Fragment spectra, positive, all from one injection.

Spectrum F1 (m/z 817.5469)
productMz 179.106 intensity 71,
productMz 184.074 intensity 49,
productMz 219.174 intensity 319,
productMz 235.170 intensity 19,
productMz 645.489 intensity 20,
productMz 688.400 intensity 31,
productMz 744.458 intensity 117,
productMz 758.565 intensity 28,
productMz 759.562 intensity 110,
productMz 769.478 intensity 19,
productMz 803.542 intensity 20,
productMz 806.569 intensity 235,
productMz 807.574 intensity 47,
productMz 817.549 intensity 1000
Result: Composition C48H73N4O7+; not identified further. This scan alone may not settle the call. Confidence 0.91. Retention time: 351 s.
Possible structures for C48H69N3O7 [M+NH4]+ (probability): CC(C)(C)c1cc(Cn2c(=O)n(Cc3cc(C(C)(C)C)c(O)c(C(C)(C)C)c3)c(=O)n(Cc3cc(C(C)(C)C)c(O)c(C(C)(C)CO)c3)c2=O)cc(C(C)(C)C)c1O (in silico) (0.07); CC(C)(C)c1cc(Cn2c(=O)n(Cc3cc(C(C)(C)C)c(O)c(C(C)(C)C)c3)c(=O)n(Cc3cc(C(C)(C)C)c(O)c(C(C)(C)C)c3O)c2=O)cc(C(C)(C)C)c1O (in silico) (0.05); something else (0.88)
Annotated peaks: 817.549 C48H73N4O7+ precursor; 744.458 C44H62N3O7+ (loss of C4H11N); 645.489 C43H65O4+ (loss of C5H8N4O3); 235.170 C15H23O2+; 219.174 C15H23O+; 179.106 C11H15O2+

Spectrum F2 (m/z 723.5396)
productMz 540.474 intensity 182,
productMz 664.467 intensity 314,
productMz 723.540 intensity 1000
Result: A weak lead: SM 34:2;O2, C39H77N2O6P, [M+Na]+. Confidence 0.55. Retention time: 319 s.
Annotated peaks: 723.540 C39H77N2NaO6P+ precursor; 664.467 C36H68NNaO6P+ (loss of C3H9N)

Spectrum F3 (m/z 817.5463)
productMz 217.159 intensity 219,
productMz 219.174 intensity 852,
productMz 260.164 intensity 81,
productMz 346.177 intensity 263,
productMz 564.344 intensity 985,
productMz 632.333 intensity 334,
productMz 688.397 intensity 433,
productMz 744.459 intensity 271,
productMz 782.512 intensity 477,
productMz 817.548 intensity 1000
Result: Ion C48H73N4O7+, likely [M+NH4]+ of C48H69N3O7; structure open. Confidence 0.74. Retention time: 321 s.
Possible structures for C48H69N3O7 [M+NH4]+ (probability): CC(C)(C)c1cc(Cn2c(=O)n(Cc3cc(C(C)(C)C)c(O)c(C(C)(C)C)c3)c(=O)n(C(O)c3cc(C(C)(C)C)c(O)c(C(C)(C)C)c3)c2=O)cc(C(C)(C)C)c1O (in silico) (0.12); CC(C)(C)c1cc(Cn2c(=O)n(Cc3cc(C(C)(C)C)c(O)c(C(C)(C)C)c3)c(=O)n(Cc3cc(C(C)(C)C)c(O)c(C(C)(C)CO)c3)c2=O)cc(C(C)(C)C)c1O (in silico) (0.04); something else (0.84)
Annotated peaks: 817.548 C48H73N4O7+ precursor; 782.512 C48H68N3O6+ (loss of H2O + NH3); 744.459 C44H62N3O7+ (loss of C4H11N); 688.397 C40H54N3O7+ (loss of C8H19N); 632.333 C36H46N3O7+ (loss of C12H27N); 564.344 C33H46N3O5+; 346.177 C18H24N3O4+; 260.164 C16H22NO2+; 219.174 C15H23O+; 217.159 C15H21O+

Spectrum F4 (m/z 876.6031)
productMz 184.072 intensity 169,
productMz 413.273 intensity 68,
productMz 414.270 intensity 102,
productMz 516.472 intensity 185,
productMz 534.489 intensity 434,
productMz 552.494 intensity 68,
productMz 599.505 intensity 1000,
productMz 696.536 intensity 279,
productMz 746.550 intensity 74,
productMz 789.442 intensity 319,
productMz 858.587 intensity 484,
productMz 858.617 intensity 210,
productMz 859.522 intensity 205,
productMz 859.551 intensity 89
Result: Tentative composition C46H86NO14+. Retention time: 312 s.

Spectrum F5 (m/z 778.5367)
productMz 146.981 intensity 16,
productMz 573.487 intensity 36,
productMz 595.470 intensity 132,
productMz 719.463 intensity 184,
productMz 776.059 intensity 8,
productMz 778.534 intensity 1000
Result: Tentative composition C42H78NNaO8P+. Confidence 0.51. Retention time: 346 s.
Annotated peaks: 778.534 C42H78NNaO8P+ precursor; 719.463 C39H69NaO8P+ (loss of C3H9N); 146.981 C2H5NaO4P+

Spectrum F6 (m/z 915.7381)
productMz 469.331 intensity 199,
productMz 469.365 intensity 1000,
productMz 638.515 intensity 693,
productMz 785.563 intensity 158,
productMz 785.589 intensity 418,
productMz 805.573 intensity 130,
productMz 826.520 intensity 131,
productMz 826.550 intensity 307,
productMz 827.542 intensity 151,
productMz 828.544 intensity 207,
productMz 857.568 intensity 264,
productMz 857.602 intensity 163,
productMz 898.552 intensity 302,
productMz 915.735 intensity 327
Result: Tentative composition C58H100NaO6+. This scan alone may not settle the call. Retention time: 337 s.

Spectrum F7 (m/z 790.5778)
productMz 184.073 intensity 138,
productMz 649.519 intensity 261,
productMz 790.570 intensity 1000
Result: Probably PC O-38:7, C46H80NO7P, as [M+H]+. Confidence 0.85. Retention time: 388 s.
Annotated peaks: 790.570 C46H81NO7P+ precursor; 184.073 C5H15NO4P+

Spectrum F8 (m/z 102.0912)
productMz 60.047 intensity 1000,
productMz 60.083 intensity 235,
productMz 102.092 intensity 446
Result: Tentative composition C5H12NO+. Much of the strong signal is not assigned to this ion. Retention time: 320 s.

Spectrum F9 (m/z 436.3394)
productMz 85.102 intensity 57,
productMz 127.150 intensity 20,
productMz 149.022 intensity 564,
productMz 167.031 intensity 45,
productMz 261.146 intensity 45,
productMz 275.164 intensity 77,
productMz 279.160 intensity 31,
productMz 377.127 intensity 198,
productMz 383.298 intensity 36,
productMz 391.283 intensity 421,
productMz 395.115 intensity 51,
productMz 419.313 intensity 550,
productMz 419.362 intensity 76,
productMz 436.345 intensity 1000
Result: Mass differences fit NH3 to 419.313, C2H7N to 391.283. Fragments with one fitting formula: 85.102 C6H13+. Retention time: 305 s.

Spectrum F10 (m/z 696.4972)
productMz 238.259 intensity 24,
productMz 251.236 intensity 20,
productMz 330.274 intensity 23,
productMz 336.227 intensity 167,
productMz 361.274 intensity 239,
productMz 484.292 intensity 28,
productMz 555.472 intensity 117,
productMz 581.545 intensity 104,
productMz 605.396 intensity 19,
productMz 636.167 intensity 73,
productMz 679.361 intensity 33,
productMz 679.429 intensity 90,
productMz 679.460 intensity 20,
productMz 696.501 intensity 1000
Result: A weak lead: PE O-34:5, C39H70NO7P, [M+H]+. This scan alone may not settle the call. Confidence 0.65. Retention time: 365 s.
Annotated peaks: 696.501 C39H71NO7P+ precursor; 484.292 C26H45O6P+•; 361.274 C23H37O3+; 336.227 C16H35NO4P+; 251.236 C17H31O+

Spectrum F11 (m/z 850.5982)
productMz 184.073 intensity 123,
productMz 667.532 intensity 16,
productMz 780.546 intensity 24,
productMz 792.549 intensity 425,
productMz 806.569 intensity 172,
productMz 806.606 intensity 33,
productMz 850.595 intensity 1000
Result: A weak lead: PC 40:6;O, C48H84NO9P, [M+H]+. This scan alone may not settle the call. Confidence 0.60. Retention time: 352 s.
Annotated peaks: 850.595 C48H85NO9P+ precursor; 806.606 C47H85NO7P+ (loss of CO2); 806.569 C46H81NO8P+ (loss of C2H4O); 792.549 C45H79NO8P+ (loss of C3H6O); 184.073 C5H15NO4P+

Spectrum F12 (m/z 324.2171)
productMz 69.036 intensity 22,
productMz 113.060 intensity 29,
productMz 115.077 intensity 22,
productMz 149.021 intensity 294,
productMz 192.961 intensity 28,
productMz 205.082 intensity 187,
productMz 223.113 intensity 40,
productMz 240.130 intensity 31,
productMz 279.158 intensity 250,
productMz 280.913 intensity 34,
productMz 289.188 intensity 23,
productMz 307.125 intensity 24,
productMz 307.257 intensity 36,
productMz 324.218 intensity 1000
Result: Composition C18H30NO4+; not identified further. This scan alone may not settle the call. Retention time: 308 s.

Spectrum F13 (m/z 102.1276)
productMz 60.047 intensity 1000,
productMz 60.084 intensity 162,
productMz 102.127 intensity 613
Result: Tentative composition C6H16N+. Much of the strong signal is not assigned to this ion. Retention time: 307 s.

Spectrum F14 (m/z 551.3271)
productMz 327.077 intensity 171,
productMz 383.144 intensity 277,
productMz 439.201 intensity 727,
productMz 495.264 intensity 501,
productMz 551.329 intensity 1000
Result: [M+H]+ of C34H47O4P; best candidate, uncertain: bis(2,4-ditert-butylphenyl) phenyl phosphate, CC(C)(C)c1ccc(OP(=O)(Oc2ccccc2)Oc2ccc(C(C)(C)C)cc2C(C)(C)C)c(C(C)(C)C)c1. Confidence 0.55. Retention time: 343 s.
Possible structures for C34H47O4P [M+H]+ (probability): bis(2,4-ditert-butylphenyl) phenyl phosphate, CC(C)(C)c1ccc(OP(=O)(Oc2ccccc2)Oc2ccc(C(C)(C)C)cc2C(C)(C)C)c(C(C)(C)C)c1 (0.55); something else (0.45)
Annotated peaks: 551.329 C34H48O4P+ precursor; 495.264 C30H40O4P+ (loss of C4H8); 439.201 C26H32O4P+ (loss of C8H16); 327.077 C18H16O4P+

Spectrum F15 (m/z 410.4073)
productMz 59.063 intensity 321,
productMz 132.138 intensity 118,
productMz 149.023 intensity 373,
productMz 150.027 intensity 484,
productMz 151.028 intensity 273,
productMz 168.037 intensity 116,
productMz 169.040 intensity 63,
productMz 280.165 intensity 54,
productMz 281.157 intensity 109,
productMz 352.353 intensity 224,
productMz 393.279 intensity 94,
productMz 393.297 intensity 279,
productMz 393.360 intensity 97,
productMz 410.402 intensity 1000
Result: Fragments with one fitting formula: 132.138 C7H18NO+. Retention time: 320 s.

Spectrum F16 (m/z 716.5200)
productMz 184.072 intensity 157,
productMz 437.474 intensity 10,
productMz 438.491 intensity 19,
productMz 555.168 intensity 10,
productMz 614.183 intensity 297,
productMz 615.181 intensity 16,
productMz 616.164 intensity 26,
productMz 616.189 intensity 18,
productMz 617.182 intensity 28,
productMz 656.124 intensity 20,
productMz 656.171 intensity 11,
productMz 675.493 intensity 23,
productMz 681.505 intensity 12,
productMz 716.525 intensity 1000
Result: Tentative composition C39H75NO8P+. Retention time: 316 s.

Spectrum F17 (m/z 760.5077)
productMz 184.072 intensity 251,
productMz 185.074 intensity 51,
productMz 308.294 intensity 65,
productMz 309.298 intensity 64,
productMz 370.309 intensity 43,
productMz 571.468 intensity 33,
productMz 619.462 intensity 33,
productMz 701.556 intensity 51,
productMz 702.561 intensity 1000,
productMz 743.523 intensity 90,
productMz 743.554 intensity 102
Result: Composition C40H75NO10P+; not identified further. This scan alone may not settle the call. Retention time: 316 s.

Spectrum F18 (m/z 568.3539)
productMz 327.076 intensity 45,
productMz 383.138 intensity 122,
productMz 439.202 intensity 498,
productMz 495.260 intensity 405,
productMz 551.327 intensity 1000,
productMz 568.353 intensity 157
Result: Ion C34H51NO4P+, likely [M+NH4]+ of C34H47O4P; structure open. Confidence 0.90. Retention time: 343 s.
Possible structures for C34H47O4P [M+NH4]+ (probability): bis(2,4-ditert-butylphenyl) phenyl phosphate, CC(C)(C)c1ccc(OP(=O)(Oc2ccccc2)Oc2ccc(C(C)(C)C)cc2C(C)(C)C)c(C(C)(C)C)c1 (0.22); CC(C)(C)c1ccc(OP(=O)(Oc2ccc(C(C)(C)C)cc2)Oc2ccc(C(C)(C)C)cc2C(C)(C)C)cc1 (in silico) (0.12); something else (0.66)
Annotated peaks: 568.353 C34H51NO4P+ precursor; 551.327 C34H48O4P+ (loss of NH3); 439.202 C26H32O4P+ (loss of C8H19N); 383.138 C22H24O4P+ (loss of C12H27N); 327.076 C18H16O4P+

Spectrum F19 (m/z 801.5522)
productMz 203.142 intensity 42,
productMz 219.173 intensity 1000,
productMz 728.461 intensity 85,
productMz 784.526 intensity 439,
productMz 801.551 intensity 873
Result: [M+NH4]+ of C48H69N3O6; best candidate, uncertain: Irganox 3114, CC(C)(C)c1cc(Cn2c(=O)n(Cc3cc(C(C)(C)C)c(O)c(C(C)(C)C)c3)c(=O)n(Cc3cc(C(C)(C)C)c(O)c(C(C)(C)C)c3)c2=O)cc(C(C)(C)C)c1O. Confidence 0.66. Retention time: 339 s.
Possible structures for C48H69N3O6 [M+NH4]+ (probability): Irganox 3114, CC(C)(C)c1cc(Cn2c(=O)n(Cc3cc(C(C)(C)C)c(O)c(C(C)(C)C)c3)c(=O)n(Cc3cc(C(C)(C)C)c(O)c(C(C)(C)C)c3)c2=O)cc(C(C)(C)C)c1O (0.66); something else (0.34)
Annotated peaks: 801.551 C48H73N4O6+ precursor; 784.526 C48H70N3O6+ (loss of NH3); 728.461 C44H62N3O6+ (loss of C4H11N); 219.173 C15H23O+; 203.142 C14H19O+

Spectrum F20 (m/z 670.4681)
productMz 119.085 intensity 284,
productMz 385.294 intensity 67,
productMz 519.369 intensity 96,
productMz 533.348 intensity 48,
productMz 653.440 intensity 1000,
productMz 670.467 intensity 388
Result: Ion C40H64NO7+, likely [M+NH4]+ of C40H60O7; structure open. Confidence 0.78. Retention time: 326 s.
Possible structures for C40H60O7 [M+NH4]+ (probability): CCCCCCCCCCCCCCCCCC(=O)OCC(O)C1OC(c2ccc(C)cc2)OC2COC(c3ccc(C)cc3)OC21 (0.30); CCCCCCCCCCCCCCCCCC(=O)OCC(O)C1OC(c2ccc(C)c(C)c2)OC2COC(c3ccccc3)OC21 (in silico) (0.03); CCCCCCCCCCCCCCCC(=O)OCC(O)C1OC(c2ccc(CC)cc2)OC2COC(c3ccc(CC)cc3)OC21 (in silico) (0.03); something else (0.64)
Annotated peaks: 670.467 C40H64NO7+ precursor; 653.440 C40H61O7+ (loss of NH3); 533.348 C31H49O7+ (loss of C9H15N); 519.369 C31H51O6+ (loss of C9H13NO); 385.294 C22H41O5+; 119.085 C9H11+

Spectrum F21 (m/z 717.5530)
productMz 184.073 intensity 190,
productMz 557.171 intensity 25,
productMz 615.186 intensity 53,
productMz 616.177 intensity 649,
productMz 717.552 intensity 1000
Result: Tentative composition C39H78N2O7P+. Another ion of the same compound would help confirm this. Retention time: 306 s.

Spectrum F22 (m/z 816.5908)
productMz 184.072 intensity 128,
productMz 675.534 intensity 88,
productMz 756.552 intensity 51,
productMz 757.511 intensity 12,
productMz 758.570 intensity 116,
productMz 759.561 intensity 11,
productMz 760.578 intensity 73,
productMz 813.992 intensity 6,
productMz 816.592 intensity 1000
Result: Tentative composition C46H84NNaO7P+. Class: Glycerophospholipids. Confidence 0.76. Retention time: 394 s.
Annotated peaks: 816.592 C46H84NNaO7P+ precursor; 759.561 C44H81NaO6P+ (loss of C2H3NO); 757.511 C43H75NaO7P+ (loss of C3H9N)

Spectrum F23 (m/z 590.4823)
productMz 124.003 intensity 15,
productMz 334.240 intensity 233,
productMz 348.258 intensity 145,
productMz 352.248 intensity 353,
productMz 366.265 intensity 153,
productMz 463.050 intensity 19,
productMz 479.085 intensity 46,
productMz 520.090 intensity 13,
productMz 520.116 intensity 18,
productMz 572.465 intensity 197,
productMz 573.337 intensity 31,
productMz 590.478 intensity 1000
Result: Composition C33H68NO5S+; not identified further. This scan alone may not settle the call. Retention time: 310 s.

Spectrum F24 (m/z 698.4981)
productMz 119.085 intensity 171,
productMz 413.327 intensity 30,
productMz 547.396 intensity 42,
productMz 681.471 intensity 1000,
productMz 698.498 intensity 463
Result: Tentative composition C42H68NO7+. Confidence 0.58. Retention time: 373 s.
Possible structures for C42H64O7 [M+NH4]+ (probability): CCCCCCCCCCCCCCCCCC(=O)OCC(O)C1OC(c2ccc(C)c(C)c2)OC2COC(c3ccc(C)c(C)c3)OC21 (0.14); something else (0.86)
Annotated peaks: 698.498 C42H68NO7+ precursor; 681.471 C42H65O7+ (loss of NH3); 547.396 C33H55O6+ (loss of C9H13NO); 119.085 C9H11+

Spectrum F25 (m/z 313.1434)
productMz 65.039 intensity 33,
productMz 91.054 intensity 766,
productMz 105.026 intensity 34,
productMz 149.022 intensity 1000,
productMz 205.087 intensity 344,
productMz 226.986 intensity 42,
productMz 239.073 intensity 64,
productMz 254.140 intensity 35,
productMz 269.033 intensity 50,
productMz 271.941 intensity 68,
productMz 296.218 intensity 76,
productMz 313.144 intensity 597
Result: [M+H]+ of C19H20O4; probably Benzyl butyl phthalate, CCCCOC(=O)c1ccccc1C(=O)OCc1ccccc1 or a near isomer. Class: Benzene and substituted derivatives. Confidence 0.71. Retention time: 322 s.
Possible structures for C19H20O4 [M+H]+ (probability): Benzyl butyl phthalate, CCCCOC(=O)c1ccccc1C(=O)OCc1ccccc1 (0.71); something else (0.29)
Annotated peaks: 313.144 C19H21O4+ precursor; 205.087 C12H13O3+ (loss of C7H8O); 149.022 C8H5O3+ (loss of C11H16O); 91.054 C7H7+

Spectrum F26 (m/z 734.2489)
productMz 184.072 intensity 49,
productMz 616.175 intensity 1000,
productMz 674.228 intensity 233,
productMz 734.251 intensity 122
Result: Mass differences fit C2H4O2 to 674.228. Tentative formulas, best first: C31H44NO19+ (100% of fragment height). Retention time: 338 s.

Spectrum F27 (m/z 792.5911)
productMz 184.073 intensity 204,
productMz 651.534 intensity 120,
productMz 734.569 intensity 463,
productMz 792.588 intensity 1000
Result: Tentative composition C46H83NO7P+. Retention time: 394 s.

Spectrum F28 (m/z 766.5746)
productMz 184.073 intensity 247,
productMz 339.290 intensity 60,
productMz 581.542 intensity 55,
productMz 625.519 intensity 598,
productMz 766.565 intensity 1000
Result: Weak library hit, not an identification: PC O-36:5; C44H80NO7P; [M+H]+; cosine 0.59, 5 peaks. Retention time: 393 s.

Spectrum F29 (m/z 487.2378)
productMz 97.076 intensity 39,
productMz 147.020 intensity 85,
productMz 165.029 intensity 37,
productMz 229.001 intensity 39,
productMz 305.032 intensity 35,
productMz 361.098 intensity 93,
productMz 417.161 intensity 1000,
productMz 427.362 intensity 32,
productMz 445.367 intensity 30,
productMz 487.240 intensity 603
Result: Ion C24H41O6P2+, likely [M+H]+ of C24H40O6P2; structure open. Confidence 0.77. Retention time: 314 s.
Possible structures for C24H40O6P2 [M+H]+ (probability): CC(C)(C)COP1OCC2(CO1)COP(Oc1ccc(C(C)(C)C)cc1C(C)(C)C)OC2 (in silico) (0.20); something else (0.80)
Annotated peaks: 487.240 C24H41O6P2+ precursor; 417.161 C19H31O6P2+ (loss of C5H10); 361.098 C15H23O6P2+ (loss of C9H18); 147.020 C5H8O3P+

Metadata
Sample origin: Mus musculus
Strain: C57BL/6
Treatment: control diet
Time: 16 weeks of age
Material: plasma
Study: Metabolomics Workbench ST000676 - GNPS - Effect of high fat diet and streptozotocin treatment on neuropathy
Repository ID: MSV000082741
